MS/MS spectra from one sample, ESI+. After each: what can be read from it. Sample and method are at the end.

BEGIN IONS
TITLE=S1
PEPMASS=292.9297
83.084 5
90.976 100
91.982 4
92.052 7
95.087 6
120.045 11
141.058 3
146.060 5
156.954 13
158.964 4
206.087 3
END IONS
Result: Likely inorganic or metal-containing ion. RT 21.2 min.

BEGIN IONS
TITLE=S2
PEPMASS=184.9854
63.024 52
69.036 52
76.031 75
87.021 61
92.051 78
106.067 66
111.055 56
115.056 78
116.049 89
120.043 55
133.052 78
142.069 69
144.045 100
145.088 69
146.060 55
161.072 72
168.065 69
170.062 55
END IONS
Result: Unknown. RT 21.3 min.

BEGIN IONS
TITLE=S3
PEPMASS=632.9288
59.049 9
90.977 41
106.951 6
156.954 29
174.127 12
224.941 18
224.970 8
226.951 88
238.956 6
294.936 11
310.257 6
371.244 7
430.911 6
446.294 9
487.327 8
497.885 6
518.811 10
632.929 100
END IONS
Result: Likely inorganic or metal-containing ion. RT 21.2 min.

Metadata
Sample origin: Pseudomonas aeruginosa
Mass spectrometer: timsTOF Pro
Sample: strain: isolate CH4591; time: grown to OD600 about 2; material: bacterial cell pellet; medium: LB medium; extract: methanol; method: reversed-phase C18 LC-MS, ESI positive, timsTOF Pro
Title: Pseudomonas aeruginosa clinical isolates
